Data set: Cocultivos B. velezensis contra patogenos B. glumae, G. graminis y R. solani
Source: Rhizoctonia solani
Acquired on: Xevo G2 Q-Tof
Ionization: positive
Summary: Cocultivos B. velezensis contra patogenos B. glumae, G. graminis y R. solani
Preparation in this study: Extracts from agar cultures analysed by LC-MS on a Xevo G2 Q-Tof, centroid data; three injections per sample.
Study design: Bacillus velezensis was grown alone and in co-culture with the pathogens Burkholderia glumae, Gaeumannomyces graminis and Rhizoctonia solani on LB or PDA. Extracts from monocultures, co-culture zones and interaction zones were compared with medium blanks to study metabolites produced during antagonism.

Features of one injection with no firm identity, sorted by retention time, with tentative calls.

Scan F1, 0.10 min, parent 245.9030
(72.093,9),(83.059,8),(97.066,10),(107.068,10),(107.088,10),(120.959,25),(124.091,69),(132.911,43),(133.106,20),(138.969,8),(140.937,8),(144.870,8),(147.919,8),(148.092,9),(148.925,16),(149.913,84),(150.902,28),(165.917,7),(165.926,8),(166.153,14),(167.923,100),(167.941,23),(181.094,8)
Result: Likely inorganic or metal-containing ion.

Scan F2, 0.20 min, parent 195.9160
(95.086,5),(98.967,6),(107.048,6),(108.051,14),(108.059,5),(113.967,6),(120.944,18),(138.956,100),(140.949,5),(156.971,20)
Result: Likely inorganic or metal-containing ion.

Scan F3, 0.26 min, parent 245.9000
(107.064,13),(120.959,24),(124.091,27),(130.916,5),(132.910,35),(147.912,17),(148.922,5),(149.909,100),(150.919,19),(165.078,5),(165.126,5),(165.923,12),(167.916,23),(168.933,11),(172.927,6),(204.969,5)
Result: Likely inorganic or metal-containing ion.

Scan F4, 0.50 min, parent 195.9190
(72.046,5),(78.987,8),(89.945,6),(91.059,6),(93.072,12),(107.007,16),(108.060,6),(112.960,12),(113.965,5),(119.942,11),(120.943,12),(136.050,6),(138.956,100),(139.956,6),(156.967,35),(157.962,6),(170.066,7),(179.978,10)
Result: Likely inorganic or metal-containing ion.

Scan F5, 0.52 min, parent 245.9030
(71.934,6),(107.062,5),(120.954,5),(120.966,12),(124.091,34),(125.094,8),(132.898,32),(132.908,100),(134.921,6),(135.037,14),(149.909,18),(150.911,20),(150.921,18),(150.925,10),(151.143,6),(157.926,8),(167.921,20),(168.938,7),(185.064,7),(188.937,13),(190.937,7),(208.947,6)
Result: Likely inorganic or metal-containing ion.

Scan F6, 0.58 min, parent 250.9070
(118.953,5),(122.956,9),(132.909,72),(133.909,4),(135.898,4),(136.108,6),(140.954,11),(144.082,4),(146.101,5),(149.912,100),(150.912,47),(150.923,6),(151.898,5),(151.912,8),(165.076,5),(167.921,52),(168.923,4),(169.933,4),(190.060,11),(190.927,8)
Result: Likely inorganic or metal-containing ion.

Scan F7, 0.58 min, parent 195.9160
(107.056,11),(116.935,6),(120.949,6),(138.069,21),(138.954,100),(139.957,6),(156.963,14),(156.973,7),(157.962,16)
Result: Likely inorganic or metal-containing ion.

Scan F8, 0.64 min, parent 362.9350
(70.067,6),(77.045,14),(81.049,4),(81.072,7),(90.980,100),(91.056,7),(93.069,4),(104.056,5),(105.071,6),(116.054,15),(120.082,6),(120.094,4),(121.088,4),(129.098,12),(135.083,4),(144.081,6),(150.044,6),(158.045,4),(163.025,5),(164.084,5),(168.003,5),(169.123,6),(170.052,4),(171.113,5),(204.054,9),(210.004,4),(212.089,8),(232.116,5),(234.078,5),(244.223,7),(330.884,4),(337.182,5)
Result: Small ions: 144.081 C10H10N+, 120.082 C8H10N+, 105.071 C8H9+.

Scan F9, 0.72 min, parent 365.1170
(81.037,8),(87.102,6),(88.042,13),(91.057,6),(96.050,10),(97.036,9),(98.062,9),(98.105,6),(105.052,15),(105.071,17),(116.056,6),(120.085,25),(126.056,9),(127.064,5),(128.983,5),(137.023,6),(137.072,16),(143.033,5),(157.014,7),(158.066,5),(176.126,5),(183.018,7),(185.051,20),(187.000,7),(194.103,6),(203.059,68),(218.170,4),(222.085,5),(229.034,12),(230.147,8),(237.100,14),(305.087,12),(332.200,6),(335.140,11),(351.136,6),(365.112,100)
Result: Losses from the precursor: C6H12O6 to 185.051. Small ions: 137.072 C7H9N2O+, 105.071 C8H9+.

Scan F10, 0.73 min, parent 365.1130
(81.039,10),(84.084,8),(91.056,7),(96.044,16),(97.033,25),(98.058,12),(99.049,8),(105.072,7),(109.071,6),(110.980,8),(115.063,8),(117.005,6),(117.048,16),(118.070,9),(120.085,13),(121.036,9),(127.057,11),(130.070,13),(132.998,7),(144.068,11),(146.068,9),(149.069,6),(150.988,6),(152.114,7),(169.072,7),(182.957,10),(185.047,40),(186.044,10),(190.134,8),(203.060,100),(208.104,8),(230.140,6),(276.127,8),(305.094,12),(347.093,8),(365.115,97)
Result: Losses from the precursor: C6H12O6 to 185.047. Small ions: 91.056 C7H7+.

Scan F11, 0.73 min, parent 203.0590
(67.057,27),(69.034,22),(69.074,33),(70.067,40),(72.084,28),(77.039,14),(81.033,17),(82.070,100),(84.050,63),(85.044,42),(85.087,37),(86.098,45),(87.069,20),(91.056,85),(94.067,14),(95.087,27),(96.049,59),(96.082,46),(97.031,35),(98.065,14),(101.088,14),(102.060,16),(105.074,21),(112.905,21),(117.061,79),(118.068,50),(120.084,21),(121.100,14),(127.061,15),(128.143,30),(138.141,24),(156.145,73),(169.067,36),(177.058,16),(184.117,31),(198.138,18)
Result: Small ions: 96.082 C6H10N+, 77.039 C6H5+.

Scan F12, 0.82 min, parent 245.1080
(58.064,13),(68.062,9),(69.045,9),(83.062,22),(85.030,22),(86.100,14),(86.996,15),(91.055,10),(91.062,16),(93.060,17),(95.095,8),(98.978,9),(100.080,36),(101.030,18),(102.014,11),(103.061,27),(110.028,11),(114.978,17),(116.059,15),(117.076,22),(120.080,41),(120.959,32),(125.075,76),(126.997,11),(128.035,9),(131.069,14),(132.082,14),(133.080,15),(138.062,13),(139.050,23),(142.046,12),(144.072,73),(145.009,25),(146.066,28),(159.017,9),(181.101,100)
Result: Small ions: 91.055 C7H7+, 69.045 C3H5N2+.

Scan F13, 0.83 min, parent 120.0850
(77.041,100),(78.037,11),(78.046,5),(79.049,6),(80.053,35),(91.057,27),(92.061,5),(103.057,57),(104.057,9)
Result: Composition C5H14NS+; not identified further. A better scan would help confirm this.

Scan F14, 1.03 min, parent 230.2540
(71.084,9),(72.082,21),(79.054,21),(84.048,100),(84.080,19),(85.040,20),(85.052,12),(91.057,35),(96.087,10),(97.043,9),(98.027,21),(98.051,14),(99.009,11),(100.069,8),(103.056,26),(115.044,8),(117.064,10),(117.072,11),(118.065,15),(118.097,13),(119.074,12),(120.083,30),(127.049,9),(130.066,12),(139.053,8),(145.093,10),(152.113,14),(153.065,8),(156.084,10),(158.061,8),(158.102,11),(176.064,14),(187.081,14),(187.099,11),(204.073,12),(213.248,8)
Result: No confident match or formula.

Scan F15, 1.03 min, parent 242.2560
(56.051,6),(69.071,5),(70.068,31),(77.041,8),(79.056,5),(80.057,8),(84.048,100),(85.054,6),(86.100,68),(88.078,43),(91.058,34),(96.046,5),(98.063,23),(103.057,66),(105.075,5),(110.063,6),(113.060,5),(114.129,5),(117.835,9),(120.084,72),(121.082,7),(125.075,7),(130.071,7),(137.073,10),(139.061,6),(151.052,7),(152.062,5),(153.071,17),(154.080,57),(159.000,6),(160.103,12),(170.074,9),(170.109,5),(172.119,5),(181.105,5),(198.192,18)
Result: No confident match or formula.

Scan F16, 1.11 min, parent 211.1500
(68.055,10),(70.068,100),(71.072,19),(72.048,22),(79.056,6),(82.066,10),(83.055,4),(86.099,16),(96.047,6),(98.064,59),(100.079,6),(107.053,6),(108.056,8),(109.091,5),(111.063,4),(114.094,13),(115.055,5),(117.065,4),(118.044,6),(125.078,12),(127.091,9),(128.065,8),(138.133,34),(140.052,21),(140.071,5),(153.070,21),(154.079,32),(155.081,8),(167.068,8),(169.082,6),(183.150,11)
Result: Small ions: 79.056 C6H7+.
